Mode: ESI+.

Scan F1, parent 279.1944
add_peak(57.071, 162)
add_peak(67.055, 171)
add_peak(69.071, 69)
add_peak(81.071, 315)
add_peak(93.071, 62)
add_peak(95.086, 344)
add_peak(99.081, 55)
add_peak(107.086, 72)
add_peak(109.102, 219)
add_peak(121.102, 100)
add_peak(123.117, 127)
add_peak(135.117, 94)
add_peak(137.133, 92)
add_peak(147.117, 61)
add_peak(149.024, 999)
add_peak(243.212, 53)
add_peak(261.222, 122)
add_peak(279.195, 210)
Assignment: The ion is C17H27O3+. tR 949 s.
Peak assignments: 57.071 = C4H9+ | 67.055 = C5H7+ | 69.071 = C5H9+ | 81.071 = C6H9+ | 93.071 = C7H9+ | 95.086 = C7H11+ | 99.081 = C6H11O+ | 107.086 = C8H11+ | 109.102 = C8H13+ | 121.102 = C9H13+ | 123.117 = C9H15+ | 135.117 = C10H15+ | 137.133 = C10H17+ | 147.117 = C11H15+ | 279.195 = precursor

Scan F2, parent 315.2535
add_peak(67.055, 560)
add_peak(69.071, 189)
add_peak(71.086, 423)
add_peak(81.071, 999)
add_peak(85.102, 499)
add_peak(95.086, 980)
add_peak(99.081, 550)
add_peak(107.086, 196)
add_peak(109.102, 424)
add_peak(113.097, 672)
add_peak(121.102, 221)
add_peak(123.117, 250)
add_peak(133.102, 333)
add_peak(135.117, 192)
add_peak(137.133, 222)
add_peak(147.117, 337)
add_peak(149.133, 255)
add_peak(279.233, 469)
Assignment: Likely formula C18H34O4 ([M+H]+, ion C18H35O4+). Class: Fatty Acyls. tR 936 s.
Peak assignments: 67.055 = C5H7+ | 69.071 = C5H9+ | 71.086 = C5H11+ | 81.071 = C6H9+ | 85.102 = C6H13+ | 95.086 = C7H11+ | 99.081 = C6H11O+ | 107.086 = C8H11+ | 109.102 = C8H13+ | 113.097 = C7H13O+ | 121.102 = C9H13+ | 123.117 = C9H15+ | 133.102 = C10H13+ | 135.117 = C10H15+ | 137.133 = C10H17+ | 147.117 = C11H15+ | 149.133 = C11H17+ | 279.233 = C18H31O2+ loss of 2 H2O

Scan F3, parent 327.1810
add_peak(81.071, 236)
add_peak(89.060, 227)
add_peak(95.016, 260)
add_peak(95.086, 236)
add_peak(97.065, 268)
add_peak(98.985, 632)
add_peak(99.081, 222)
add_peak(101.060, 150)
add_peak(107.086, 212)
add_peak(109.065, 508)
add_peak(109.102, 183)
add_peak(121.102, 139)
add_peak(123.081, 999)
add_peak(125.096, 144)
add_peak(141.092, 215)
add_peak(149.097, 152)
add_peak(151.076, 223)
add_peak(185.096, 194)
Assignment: Small ions: 121.102 C9H13+, 109.102 C8H13+, 109.065 C7H9O+, 107.086 C8H11+, 99.081 C6H11O+, 97.065 C6H9O+, 95.086 C7H11+, 89.060 C4H9O2+, 81.071 C6H9+. Often a marker: 89.060 (polyethylene glycol unit); isomers are possible. No formula scored well. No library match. tR 952 s.

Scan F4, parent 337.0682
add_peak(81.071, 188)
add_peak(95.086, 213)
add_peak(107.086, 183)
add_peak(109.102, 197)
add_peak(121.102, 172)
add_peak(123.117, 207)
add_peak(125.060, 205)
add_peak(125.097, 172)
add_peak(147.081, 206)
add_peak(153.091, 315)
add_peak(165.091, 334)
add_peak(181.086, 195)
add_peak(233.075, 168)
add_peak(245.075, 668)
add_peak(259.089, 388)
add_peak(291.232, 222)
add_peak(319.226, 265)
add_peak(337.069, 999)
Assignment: Small ions: 123.117 C9H15+, 121.102 C9H13+, 109.102 C8H13+, 107.086 C8H11+, 95.086 C7H11+, 81.071 C6H9+. No formula scored well. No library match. tR 940 s.

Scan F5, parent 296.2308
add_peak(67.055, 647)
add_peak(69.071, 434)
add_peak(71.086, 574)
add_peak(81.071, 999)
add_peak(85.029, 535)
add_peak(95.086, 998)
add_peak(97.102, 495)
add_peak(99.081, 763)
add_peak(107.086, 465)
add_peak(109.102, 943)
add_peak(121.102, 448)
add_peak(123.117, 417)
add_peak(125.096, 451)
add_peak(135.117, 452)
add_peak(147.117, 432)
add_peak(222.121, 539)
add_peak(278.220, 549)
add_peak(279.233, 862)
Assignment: Best ion formula, uncertain: C18H31O3+. What was isolated is the M+1 isotope of that ion. tR 944 s.

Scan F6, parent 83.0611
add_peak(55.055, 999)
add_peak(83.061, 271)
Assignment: Likely formula C4H6N2 ([M+H]+, ion C4H7N2+). tR 936 s.

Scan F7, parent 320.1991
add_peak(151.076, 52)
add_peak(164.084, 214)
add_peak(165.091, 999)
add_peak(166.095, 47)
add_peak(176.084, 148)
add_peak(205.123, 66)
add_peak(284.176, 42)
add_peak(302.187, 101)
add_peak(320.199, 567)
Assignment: Formula candidates: C15H31NO4P+ 0.56; C17H26N3O3+ 0.41. The first would be C15H30NO4P as [M+H]+. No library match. tR 939 s.

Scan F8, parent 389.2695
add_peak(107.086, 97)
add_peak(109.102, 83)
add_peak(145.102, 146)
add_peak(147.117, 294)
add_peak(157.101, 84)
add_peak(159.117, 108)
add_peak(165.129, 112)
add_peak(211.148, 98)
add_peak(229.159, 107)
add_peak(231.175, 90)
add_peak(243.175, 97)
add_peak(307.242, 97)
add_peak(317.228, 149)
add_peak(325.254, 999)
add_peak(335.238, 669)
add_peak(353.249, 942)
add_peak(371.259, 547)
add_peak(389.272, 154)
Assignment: [M+H]+ of C24H36O4; best candidate, uncertain: 3,12-Diketocholanic acid, CC(CCC(=O)O)C1CCC2C3CCC4CC(=O)CCC4(C)C3CC(=O)C12C. Class: Steroids and steroid derivatives. tR 937 s.
Peak assignments: 107.086 = C8H11+ | 109.102 = C8H13+ | 145.102 = C11H13+ | 147.117 = C11H15+ | 157.101 = C12H13+ | 159.117 = C12H15+ | 165.129 = C11H17O+ | 211.148 = C16H19+ | 229.159 = C16H21O+ | 231.175 = C16H23O+ | 243.175 = C17H23O+ | 307.242 = C23H31+ loss of CH6O4 | 317.228 = C24H29+ loss of H8O4 | 325.254 = C23H33O+ loss of CH2O2 + H2O | 335.238 = C24H31O+ loss of 3 H2O | 353.249 = C24H33O2+ loss of 2 H2O | 371.259 = C24H35O3+ loss of H2O | 389.272 = precursor
Ranked candidates for C24H36O4 [M+H]+: 3,12-Diketocholanic acid, CC(CCC(=O)O)C1CCC2C3CCC4CC(=O)CCC4(C)C3CC(=O)C12C, p=62% | 3,7-Diketocholanic acid, CC(CCC(=O)O)C1CCC2C3C(=O)CC4CC(=O)CCC4(C)C3CCC12C, p=4% | other, p=34%

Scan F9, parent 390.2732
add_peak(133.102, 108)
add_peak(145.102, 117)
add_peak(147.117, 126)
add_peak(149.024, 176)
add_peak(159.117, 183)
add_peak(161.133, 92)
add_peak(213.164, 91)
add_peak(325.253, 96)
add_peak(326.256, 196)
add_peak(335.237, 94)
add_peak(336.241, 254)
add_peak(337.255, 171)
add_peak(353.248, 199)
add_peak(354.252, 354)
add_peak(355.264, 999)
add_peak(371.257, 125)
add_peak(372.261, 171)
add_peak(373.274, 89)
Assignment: The ion is C24H37O4+. What was isolated is the M+1 isotope of that ion. tR 941 s.

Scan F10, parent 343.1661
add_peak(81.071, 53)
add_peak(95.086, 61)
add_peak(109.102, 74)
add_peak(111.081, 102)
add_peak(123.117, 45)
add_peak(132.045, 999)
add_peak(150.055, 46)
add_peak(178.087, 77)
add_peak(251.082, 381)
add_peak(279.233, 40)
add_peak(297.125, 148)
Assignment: [M+H]+ of C19H22N2O4; a weak lead is CCOC(=O)Nc1ccccc1Cc1ccccc1NC(=O)OCC or something close to it. Class: Benzene and substituted derivatives. tR 935 s.
Peak assignments: 81.071 = C6H9+ | 95.086 = C7H11+ | 109.102 = C8H13+ | 111.081 = C7H11O+ | 123.117 = C9H15+ | 132.045 = C8H6NO+ | 150.055 = C8H8NO2+ | 178.087 = C10H12NO2+ | 297.125 = C17H17N2O3+ loss of C2H6O
Ranked candidates for C19H22N2O4 [M+H]+: CCOC(=O)Nc1ccccc1Cc1ccccc1NC(=O)OCC, p=32% | CCOC(=O)Nc1ccc(Cc2ccc(NC(=O)OCC)cc2)cc1, p=26% | CCOC(=O)Nc1ccc(Cc2ccccc2NC(=O)OCC)cc1, p=6% | other, p=36%

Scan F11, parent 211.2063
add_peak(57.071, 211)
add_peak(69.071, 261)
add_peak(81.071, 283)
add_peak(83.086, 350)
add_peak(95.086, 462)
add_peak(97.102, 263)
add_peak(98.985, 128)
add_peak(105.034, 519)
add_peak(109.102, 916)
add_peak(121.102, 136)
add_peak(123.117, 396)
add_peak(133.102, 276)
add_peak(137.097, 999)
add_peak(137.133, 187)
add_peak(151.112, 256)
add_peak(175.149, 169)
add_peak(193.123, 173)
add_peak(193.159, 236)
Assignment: Likely formula C14H26O ([M+H]+, ion C14H27O+). tR 948 s.
Peak assignments: 57.071 = C4H9+ | 69.071 = C5H9+ | 81.071 = C6H9+ | 83.086 = C6H11+ | 95.086 = C7H11+ | 97.102 = C7H13+ | 109.102 = C8H13+ | 123.117 = C9H15+ loss of C5H12O | 137.133 = C10H17+ loss of C4H10O

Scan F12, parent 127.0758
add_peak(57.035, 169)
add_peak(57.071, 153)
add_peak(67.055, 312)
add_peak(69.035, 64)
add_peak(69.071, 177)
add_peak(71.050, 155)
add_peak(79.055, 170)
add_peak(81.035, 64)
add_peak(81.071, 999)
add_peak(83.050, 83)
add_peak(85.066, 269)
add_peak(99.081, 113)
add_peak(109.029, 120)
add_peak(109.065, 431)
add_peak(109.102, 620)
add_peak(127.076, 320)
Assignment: Likely formula C7H10O2 ([M+H]+, ion C7H11O2+). tR 947 s.
Peak assignments: 57.035 = C3H5O+ loss of C4H6O | 57.071 = C4H9+ loss of C3H2O2 | 67.055 = C5H7+ loss of C2H4O2 | 69.035 = C4H5O+ loss of C3H6O | 69.071 = C5H9+ loss of C2H2O2 | 71.050 = C4H7O+ loss of C3H4O | 79.055 = C6H7+ loss of CH4O2 | 81.035 = C5H5O+ loss of C2H6O | 81.071 = C6H9+ loss of CH2O2 | 83.050 = C5H7O+ loss of C2H4O | 85.066 = C5H9O+ loss of C2H2O | 99.081 = C6H11O+ loss of CO | 109.065 = C7H9O+ loss of H2O | 127.076 = precursor

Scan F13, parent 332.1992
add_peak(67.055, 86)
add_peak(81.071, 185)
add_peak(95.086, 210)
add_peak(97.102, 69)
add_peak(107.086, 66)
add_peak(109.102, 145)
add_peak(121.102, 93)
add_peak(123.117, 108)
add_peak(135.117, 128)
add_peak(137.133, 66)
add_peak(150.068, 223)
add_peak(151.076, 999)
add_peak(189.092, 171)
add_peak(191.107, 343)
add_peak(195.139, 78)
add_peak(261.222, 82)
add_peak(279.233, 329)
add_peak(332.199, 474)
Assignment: Small ions: 137.133 C10H17+, 135.117 C10H15+, 123.117 C9H15+, 121.102 C9H13+, 109.102 C8H13+, 107.086 C8H11+, 97.102 C7H13+, 95.086 C7H11+, 81.071 C6H9+, 67.055 C5H7+. No formula scored well. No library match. tR 950 s.

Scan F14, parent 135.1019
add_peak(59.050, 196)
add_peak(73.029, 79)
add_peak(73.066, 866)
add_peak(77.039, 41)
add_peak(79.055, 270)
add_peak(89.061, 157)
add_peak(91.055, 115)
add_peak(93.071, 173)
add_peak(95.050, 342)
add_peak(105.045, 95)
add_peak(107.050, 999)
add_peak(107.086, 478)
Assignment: The ion is C6H15O3+. tR 949 s.

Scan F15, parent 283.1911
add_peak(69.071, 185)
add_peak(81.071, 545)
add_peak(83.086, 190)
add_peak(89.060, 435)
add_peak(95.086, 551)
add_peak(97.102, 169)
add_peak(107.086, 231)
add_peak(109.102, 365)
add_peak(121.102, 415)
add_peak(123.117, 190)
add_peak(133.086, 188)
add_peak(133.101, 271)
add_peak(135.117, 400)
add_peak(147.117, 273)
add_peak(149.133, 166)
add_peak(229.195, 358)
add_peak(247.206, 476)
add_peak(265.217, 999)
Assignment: Likely formula C16H26O4 ([M+H]+, ion C16H27O4+). tR 944 s.
Peak assignments: 69.071 = C5H9+ | 81.071 = C6H9+ | 83.086 = C6H11+ | 95.086 = C7H11+ | 97.102 = C7H13+ | 107.086 = C8H11+ | 109.102 = C8H13+ | 121.102 = C9H13+ | 123.117 = C9H15+ | 133.101 = C10H13+ | 135.117 = C10H15+ | 147.117 = C11H15+ | 149.133 = C11H17+

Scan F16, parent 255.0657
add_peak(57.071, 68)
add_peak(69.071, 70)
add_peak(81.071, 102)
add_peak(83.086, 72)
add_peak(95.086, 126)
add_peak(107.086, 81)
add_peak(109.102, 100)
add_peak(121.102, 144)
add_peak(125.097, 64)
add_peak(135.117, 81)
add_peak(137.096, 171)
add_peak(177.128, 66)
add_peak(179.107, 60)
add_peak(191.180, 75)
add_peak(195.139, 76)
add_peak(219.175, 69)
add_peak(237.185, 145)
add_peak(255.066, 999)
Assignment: Small ions: 83.086 C6H11+, 81.071 C6H9+, 69.071 C5H9+, 57.071 C4H9+. No formula scored well. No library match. tR 933 s.

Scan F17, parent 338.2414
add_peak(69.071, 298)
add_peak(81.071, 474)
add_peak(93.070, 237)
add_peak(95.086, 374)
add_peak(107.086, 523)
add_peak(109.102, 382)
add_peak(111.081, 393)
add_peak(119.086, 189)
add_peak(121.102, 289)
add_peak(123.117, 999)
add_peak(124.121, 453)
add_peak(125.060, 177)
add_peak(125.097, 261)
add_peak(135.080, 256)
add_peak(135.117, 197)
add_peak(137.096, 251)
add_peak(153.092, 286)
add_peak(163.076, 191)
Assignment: Small ions: 135.117 C10H15+, 125.097 C8H13O+, 123.117 C9H15+, 121.102 C9H13+, 119.086 C9H11+, 111.081 C7H11O+, 109.102 C8H13+, 107.086 C8H11+, 95.086 C7H11+, 93.070 C7H9+, 81.071 C6H9+, 69.071 C5H9+. No formula scored well. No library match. tR 933 s.

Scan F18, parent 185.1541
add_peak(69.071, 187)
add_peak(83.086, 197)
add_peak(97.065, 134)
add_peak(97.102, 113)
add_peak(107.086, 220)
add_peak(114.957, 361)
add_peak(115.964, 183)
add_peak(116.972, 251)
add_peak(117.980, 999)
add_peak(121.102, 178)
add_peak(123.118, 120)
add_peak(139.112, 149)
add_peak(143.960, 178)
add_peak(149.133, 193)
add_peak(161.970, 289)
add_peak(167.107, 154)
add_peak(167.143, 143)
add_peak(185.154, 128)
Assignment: Likely formula C11H20O2 ([M+H]+, ion C11H21O2+). Some main peaks are unassigned, so the spectrum may be mixed. tR 943 s.

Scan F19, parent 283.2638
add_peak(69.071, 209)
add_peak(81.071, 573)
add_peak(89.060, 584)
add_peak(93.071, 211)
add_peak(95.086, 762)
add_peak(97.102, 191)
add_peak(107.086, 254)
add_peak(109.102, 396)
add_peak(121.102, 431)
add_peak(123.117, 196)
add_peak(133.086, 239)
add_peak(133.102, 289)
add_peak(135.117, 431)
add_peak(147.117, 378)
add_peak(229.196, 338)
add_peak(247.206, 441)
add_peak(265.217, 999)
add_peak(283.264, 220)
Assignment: Likely formula C18H34O2 ([M+H]+, ion C18H35O2+). tR 944 s.
Peak assignments: 69.071 = C5H9+ | 81.071 = C6H9+ | 93.071 = C7H9+ | 95.086 = C7H11+ | 97.102 = C7H13+ | 107.086 = C8H11+ | 109.102 = C8H13+ | 121.102 = C9H13+ | 123.117 = C9H15+ | 133.102 = C10H13+ | 135.117 = C10H15+ | 147.117 = C11H15+ | 283.264 = precursor

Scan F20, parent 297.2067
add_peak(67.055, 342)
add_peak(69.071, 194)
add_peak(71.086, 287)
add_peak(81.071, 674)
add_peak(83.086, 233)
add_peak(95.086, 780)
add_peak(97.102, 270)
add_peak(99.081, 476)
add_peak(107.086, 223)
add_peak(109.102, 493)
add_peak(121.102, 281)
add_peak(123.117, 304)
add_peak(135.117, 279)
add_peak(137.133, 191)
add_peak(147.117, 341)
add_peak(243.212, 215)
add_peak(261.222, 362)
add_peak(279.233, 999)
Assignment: Best ion formula, uncertain: C17H29O4+. tR 946 s.
Peak assignments: 67.055 = C5H7+ | 69.071 = C5H9+ | 71.086 = C5H11+ | 81.071 = C6H9+ | 83.086 = C6H11+ | 95.086 = C7H11+ | 97.102 = C7H13+ | 99.081 = C6H11O+ | 107.086 = C8H11+ | 109.102 = C8H13+ | 121.102 = C9H13+ | 123.117 = C9H15+ | 135.117 = C10H15+ | 137.133 = C10H17+ | 147.117 = C11H15+

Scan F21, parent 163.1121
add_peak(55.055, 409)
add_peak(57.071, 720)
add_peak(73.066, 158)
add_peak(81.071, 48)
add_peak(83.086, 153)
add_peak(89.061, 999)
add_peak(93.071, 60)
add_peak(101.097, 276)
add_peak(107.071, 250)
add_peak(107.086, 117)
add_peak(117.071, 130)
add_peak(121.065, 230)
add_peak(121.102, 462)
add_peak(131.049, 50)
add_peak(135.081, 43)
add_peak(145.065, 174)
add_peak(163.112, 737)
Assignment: The ion is C11H15O+. tR 942 s.
Peak assignments: 55.055 = C4H7+ | 57.071 = C4H9+ | 73.066 = C4H9O+ loss of C7H6 | 81.071 = C6H9+ loss of C5H6O | 83.086 = C6H11+ loss of C5H4O | 93.071 = C7H9+ loss of C4H6O | 107.086 = C8H11+ loss of C3H4O | 117.071 = C9H9+ loss of C2H6O | 121.065 = C8H9O+ loss of C3H6 | 121.102 = C9H13+ loss of C2H2O | 135.081 = C9H11O+ loss of C2H4 | 163.112 = precursor

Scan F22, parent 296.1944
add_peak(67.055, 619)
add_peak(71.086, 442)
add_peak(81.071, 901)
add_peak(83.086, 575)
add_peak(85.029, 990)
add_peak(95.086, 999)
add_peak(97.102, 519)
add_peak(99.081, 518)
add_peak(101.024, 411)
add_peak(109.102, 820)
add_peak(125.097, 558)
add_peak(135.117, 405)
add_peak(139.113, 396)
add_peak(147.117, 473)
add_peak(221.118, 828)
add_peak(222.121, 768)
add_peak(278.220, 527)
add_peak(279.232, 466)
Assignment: Best ion formula, uncertain: C17H27O4+. What was isolated is the M+1 isotope of that ion. tR 943 s.

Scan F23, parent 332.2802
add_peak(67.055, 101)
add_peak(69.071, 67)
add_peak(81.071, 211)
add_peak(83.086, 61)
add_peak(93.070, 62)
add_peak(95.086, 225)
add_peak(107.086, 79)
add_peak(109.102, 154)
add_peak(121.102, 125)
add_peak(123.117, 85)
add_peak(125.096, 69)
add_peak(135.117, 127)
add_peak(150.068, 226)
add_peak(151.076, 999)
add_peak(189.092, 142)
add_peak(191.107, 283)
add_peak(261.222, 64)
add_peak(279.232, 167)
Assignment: Likely formula C18H34O4 ([M+NH4]+, ion C18H38NO4+). tR 950 s.
Peak assignments: 67.055 = C5H7+ | 69.071 = C5H9+ | 81.071 = C6H9+ | 83.086 = C6H11+ | 93.070 = C7H9+ | 95.086 = C7H11+ | 107.086 = C8H11+ | 109.102 = C8H13+ | 121.102 = C9H13+ | 123.117 = C9H15+ | 125.096 = C8H13O+ | 135.117 = C10H15+ | 151.076 = C9H11O2+ | 261.222 = C18H29O+ loss of H9NO3 | 279.232 = C18H31O2+ loss of 2 H2O + NH3

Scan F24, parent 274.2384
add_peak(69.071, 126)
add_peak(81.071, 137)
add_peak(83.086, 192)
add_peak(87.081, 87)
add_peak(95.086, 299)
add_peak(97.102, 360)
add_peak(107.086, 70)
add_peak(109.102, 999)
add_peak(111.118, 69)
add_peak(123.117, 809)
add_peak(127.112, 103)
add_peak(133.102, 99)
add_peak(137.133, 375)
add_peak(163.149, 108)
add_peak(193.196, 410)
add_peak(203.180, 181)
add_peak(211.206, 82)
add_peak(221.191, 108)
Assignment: Likely formula C15H28O3 ([M+NH4]+, ion C15H32NO3+). tR 948 s.
Peak assignments: 69.071 = C5H9+ | 81.071 = C6H9+ | 83.086 = C6H11+ | 87.081 = C5H11O+ | 95.086 = C7H11+ | 97.102 = C7H13+ | 107.086 = C8H11+ | 109.102 = C8H13+ | 111.118 = C8H15+ | 123.117 = C9H15+ | 127.112 = C8H15O+ | 133.102 = C10H13+ | 137.133 = C10H17+ | 163.149 = C12H19+ | 193.196 = C14H25+ loss of CH7NO3 | 203.180 = C15H23+ loss of H9NO3 | 211.206 = C14H27O+ loss of CH5NO2 | 221.191 = C15H25O+ loss of 2 H2O + NH3

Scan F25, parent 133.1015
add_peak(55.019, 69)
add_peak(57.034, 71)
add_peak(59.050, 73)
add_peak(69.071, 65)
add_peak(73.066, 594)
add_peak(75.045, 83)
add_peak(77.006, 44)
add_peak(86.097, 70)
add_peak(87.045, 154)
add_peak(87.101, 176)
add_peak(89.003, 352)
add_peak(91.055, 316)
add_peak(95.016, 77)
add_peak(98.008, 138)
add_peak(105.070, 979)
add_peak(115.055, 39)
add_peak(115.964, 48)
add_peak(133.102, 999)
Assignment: The ion is C10H13+. Possibly formed in the source. tR 933 s.

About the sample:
Source: Mus musculus
MS platform: Q-Exactive
Study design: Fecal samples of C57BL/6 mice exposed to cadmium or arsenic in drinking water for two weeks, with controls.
Method: nanoLC Q-Exactive positive DDA
Medium: drinking water
Time: 2 weeks exposure
Strain: C57BL/6
Material: feces
Study: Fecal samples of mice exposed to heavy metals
